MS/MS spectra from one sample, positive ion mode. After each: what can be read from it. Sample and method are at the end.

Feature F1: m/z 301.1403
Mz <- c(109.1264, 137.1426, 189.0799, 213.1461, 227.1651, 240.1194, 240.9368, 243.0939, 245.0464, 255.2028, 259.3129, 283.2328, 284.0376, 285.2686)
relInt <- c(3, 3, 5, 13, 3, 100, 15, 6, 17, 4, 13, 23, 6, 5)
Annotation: Tentative composition C16H22NaO4+. This scan alone may not settle the call. Much of the strong signal is not assigned to this ion. It comes off at 1077 s.

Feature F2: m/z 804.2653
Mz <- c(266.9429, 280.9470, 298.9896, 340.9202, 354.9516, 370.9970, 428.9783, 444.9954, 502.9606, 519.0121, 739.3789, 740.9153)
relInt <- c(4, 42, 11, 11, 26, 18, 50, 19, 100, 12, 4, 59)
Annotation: Reads as siloxane background ion. This scan alone may not settle the call. It comes off at 1078 s.

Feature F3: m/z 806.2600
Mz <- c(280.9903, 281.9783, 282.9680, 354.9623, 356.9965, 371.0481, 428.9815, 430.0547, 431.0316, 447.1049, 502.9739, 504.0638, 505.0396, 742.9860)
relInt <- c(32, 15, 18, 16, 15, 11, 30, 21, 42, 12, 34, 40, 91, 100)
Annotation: Reads as siloxane background ion. This scan alone may not settle the call. It comes off at 1079 s.

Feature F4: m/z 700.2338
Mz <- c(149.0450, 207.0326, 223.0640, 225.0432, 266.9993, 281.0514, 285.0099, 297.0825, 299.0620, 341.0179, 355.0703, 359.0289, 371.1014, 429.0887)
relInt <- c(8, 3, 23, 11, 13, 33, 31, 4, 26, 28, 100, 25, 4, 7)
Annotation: No confident formula. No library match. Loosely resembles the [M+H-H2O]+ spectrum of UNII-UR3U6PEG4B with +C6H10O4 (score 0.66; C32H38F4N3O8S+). It comes off at 1081 s.

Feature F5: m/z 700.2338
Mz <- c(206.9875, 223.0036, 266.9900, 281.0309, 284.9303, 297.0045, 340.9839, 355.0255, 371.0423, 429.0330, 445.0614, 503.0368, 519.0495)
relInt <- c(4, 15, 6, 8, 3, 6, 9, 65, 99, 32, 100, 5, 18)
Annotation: Reads as siloxane background ion. This scan alone may not settle the call. It comes off at 1082 s.

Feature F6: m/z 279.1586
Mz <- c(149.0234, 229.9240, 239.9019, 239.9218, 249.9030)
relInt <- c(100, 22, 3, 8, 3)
ann <- c("C8H5O3+", NA, NA, NA, NA)
Annotation: Ion formula C16H23O4+; adduct and structure open. This scan alone may not settle the call. It comes off at 1083 s.

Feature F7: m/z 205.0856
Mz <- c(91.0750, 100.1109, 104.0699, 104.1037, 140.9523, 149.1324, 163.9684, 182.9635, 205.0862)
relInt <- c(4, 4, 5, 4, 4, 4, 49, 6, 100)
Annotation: Tentative composition C12H13O3+. This scan alone may not settle the call. It comes off at 1084 s.

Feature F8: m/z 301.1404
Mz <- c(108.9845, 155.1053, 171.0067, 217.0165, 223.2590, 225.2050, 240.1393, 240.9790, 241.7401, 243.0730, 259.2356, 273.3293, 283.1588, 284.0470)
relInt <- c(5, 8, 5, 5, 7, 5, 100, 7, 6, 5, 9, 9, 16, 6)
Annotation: Ion formula C16H22NaO4+; adduct and structure open. This ion alone may not settle the call. Much of the strong signal is not assigned to this ion. It comes off at 1088 s.

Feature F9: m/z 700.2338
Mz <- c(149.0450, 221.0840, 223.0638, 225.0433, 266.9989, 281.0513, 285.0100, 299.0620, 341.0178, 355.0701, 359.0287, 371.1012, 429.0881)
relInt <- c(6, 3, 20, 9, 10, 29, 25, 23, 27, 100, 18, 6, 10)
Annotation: No confident formula. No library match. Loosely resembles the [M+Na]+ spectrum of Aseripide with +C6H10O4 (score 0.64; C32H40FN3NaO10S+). It comes off at 1089 s.

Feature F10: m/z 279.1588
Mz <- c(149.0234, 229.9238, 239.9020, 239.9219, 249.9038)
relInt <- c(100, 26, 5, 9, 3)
ann <- c("C8H5O3+", NA, NA, NA, NA)
Annotation: [M+H]+ of C16H22O4; a weak lead is Dibutyl phthalate, CCCCOC(=O)c1ccccc1C(=O)OCCCC or something close to it. It comes off at 1093 s.
Candidates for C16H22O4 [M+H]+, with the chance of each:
  Dibutyl phthalate, CCCCOC(=O)c1ccccc1C(=O)OCCCC 69%
  none of these 31%

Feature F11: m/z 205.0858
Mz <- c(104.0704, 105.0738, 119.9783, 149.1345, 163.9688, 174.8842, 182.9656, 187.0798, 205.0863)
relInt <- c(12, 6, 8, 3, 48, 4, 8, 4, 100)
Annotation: Tentative composition C12H13O3+. This scan alone may not settle the call. It comes off at 1094 s.

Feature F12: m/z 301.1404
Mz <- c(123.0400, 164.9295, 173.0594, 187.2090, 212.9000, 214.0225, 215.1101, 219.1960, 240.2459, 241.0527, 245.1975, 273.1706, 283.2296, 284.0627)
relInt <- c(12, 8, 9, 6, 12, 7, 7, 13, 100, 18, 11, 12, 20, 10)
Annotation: Tentative composition C16H22NaO4+. This ion alone may not settle the call. Much of the strong signal is not assigned to this ion. It comes off at 1098 s.

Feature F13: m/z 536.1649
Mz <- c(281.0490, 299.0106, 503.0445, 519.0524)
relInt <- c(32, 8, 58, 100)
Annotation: Reads as siloxane background ion. This scan alone may not settle the call. It comes off at 1102 s.

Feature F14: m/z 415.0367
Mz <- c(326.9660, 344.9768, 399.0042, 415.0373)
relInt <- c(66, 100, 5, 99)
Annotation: Reads as inorganic or metal-containing ion. It comes off at 1104 s.

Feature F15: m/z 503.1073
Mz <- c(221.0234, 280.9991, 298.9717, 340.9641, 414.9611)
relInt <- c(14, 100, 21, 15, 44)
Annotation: Reads as siloxane background ion. This scan alone may not settle the call. It comes off at 1107 s.

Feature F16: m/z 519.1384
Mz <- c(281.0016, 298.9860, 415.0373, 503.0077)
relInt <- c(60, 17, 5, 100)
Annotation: Reads as siloxane background ion. This scan alone may not settle the call. It comes off at 1109 s.

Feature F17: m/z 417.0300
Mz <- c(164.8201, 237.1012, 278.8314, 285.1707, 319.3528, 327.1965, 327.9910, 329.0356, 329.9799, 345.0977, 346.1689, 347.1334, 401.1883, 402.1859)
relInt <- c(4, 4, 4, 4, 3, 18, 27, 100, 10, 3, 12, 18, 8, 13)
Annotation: Reads as inorganic or metal-containing ion. This scan alone may not settle the call. It comes off at 1109 s.

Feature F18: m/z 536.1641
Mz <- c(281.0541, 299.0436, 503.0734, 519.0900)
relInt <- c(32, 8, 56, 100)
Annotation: Reads as siloxane background ion. This scan alone may not settle the call. It comes off at 1111 s.

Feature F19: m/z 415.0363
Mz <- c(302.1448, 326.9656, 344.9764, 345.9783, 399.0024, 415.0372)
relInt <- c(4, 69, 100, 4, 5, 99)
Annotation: Reads as inorganic or metal-containing ion. It comes off at 1115 s.

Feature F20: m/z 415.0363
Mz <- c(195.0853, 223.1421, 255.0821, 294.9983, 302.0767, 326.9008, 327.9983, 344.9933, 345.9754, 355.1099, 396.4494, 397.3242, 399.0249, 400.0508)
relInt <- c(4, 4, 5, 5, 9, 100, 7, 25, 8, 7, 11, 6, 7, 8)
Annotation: Reads as inorganic or metal-containing ion. This scan alone may not settle the call. It comes off at 1115 s.

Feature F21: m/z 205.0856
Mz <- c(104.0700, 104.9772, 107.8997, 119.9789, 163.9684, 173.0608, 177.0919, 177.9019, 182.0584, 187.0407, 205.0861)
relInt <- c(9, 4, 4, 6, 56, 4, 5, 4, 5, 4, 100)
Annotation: Tentative composition C12H13O3+. This scan alone may not settle the call. It comes off at 1121 s.

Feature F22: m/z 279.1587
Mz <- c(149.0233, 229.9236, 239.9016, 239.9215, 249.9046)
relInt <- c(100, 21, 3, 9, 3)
ann <- c("C8H5O3+", NA, NA, NA, NA)
Annotation: C16H23O4+; most likely C16H22O4 as [M+H]+. No structure assigned. This scan alone may not settle the call. It comes off at 1122 s.
Candidates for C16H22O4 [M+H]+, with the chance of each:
  Dibutyl phthalate, CCCCOC(=O)c1ccccc1C(=O)OCCCC 31%
  Diisobutyl phthalate, CC(C)COC(=O)c1ccccc1C(=O)OCC(C)C 6%
  Octyl hydrogen phthalate, CCCCCCCCOC(=O)c1ccccc1C(=O)O 4%
  none of these 59%

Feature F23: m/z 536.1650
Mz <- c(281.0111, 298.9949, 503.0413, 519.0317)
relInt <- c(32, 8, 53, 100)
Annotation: Reads as siloxane background ion. This scan alone may not settle the call. It comes off at 1129 s.

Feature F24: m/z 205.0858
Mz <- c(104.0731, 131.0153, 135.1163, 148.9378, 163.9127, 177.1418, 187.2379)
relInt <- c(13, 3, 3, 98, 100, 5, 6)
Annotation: Tentative composition C12H13O3+. This scan alone may not settle the call. Much of the strong signal is not assigned to this ion. It comes off at 1129 s.

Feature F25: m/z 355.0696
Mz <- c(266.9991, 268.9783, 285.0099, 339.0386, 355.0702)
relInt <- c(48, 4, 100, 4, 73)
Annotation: Reads as siloxane background ion. It comes off at 1140 s.

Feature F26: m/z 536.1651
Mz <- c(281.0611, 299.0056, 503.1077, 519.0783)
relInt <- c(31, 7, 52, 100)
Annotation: Reads as siloxane background ion. This scan alone may not settle the call. It comes off at 1140 s.

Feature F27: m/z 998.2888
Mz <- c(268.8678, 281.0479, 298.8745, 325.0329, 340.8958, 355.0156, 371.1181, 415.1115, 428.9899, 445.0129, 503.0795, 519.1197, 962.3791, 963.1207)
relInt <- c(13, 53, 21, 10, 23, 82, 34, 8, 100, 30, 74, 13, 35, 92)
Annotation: Reads as siloxane background ion. This scan alone may not settle the call. It comes off at 1142 s.

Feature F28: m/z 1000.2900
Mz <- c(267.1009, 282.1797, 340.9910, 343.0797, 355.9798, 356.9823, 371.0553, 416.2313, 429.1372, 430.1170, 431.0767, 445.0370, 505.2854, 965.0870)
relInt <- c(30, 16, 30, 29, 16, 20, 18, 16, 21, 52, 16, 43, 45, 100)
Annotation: Reads as siloxane background ion. This scan alone may not settle the call. It comes off at 1142 s.

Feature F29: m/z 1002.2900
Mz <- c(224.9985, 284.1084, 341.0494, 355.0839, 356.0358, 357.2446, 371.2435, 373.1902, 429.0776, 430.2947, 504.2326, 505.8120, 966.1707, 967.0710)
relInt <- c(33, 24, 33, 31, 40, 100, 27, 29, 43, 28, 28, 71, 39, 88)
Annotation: Reads as siloxane background ion. This scan alone may not settle the call. It comes off at 1144 s.

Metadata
MS platform: LTQ Velos ETD
Method: LC-MS/MS lipidomics, positive mode
Run type: blank
Project: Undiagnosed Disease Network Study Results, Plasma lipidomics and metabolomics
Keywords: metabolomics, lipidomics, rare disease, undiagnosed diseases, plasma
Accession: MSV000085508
